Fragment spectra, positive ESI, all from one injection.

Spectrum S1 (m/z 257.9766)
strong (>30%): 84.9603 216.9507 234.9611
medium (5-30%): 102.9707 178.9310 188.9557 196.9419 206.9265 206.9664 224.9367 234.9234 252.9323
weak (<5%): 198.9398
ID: Likely inorganic or metal-containing ion. Eluted at 32 s.

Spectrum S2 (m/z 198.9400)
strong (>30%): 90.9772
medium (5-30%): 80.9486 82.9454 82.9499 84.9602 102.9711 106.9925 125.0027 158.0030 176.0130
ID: Likely inorganic or metal-containing ion. Eluted at 34 s.

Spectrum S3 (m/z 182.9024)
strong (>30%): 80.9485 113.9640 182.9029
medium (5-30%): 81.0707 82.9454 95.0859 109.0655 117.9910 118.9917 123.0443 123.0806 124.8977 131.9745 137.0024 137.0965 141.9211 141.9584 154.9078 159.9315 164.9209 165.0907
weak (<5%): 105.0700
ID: Precursor loses CO to 154.9078. No confident formula. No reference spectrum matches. Eluted at 35 s.

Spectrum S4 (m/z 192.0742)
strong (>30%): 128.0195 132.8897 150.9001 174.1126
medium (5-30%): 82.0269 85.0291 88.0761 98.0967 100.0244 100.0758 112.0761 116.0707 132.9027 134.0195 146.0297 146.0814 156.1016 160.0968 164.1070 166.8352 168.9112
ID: Composition C7H11N3NaO2+; not identified further. This ion alone may not settle the call. Eluted at 35 s.

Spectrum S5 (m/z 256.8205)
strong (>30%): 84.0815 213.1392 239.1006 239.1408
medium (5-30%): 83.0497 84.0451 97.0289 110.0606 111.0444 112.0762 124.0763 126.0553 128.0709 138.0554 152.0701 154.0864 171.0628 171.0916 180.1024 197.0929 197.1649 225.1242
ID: No confident formula. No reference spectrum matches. Eluted at 37 s.

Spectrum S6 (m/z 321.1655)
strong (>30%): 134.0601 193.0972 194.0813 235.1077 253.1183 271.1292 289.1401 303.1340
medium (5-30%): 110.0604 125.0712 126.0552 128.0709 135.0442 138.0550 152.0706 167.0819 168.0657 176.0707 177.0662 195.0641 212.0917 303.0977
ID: Ion C13H25N2O7+, likely [M+H]+ of C13H24N2O7; structure open. Eluted at 37 s.
Fragment ions: m/z 110.0604 C6H8NO+; m/z 125.0712 C6H9N2O+; m/z 126.0552 C6H8NO2+; m/z 128.0709 C6H10NO2+; m/z 134.0601 C8H8NO+; m/z 135.0442 C8H7O2+; m/z 138.0550 C7H8NO2+; m/z 152.0706 C8H10NO2+; m/z 167.0819 C8H11N2O2+; m/z 168.0657 C8H10NO3+; m/z 176.0707 C10H10NO2+; m/z 193.0972 C10H13N2O2+; m/z 194.0813 C10H12NO3+; m/z 212.0917 C10H14NO4+; m/z 235.1077 C12H15N2O3+ (loss of CH10O4); m/z 253.1183 C12H17N2O4+ (loss of CH8O3); m/z 271.1292 C12H19N2O5+ (loss of CH6O2); m/z 289.1401 C12H21N2O6+ (loss of CH4O)

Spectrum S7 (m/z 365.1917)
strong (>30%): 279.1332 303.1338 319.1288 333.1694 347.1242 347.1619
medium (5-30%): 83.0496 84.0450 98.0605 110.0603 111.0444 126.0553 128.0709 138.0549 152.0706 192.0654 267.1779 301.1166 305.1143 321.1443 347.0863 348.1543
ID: Tentative composition C15H29N2O8+. This ion alone may not settle the call. Eluted at 38 s.

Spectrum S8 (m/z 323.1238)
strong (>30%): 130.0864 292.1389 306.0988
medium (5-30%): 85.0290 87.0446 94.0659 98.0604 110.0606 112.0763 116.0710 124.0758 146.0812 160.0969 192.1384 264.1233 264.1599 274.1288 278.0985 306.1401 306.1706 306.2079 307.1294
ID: Precursor loses NH3 to 306.0988. Fragments with one fitting formula: 160.0969 C7H14NO3+, 146.0812 C6H12NO3+, 130.0864 C6H12NO2+, 124.0758 C7H10NO+, 116.0710 C5H10NO2+, 112.0763 C6H10NO+, 110.0606 C6H8NO+, 98.0604 C5H8NO+, 94.0659 C6H8N+, 87.0446 C4H7O2+, 85.0290 C4H5O2+. No confident formula. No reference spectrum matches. Eluted at 39 s.

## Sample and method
Source given for the study: environmental samples
Instrument: Q Exactive
Setting: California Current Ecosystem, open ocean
Material: seawater dissolved organic matter
Extract: solid-phase extraction, PPL cartridge
Title: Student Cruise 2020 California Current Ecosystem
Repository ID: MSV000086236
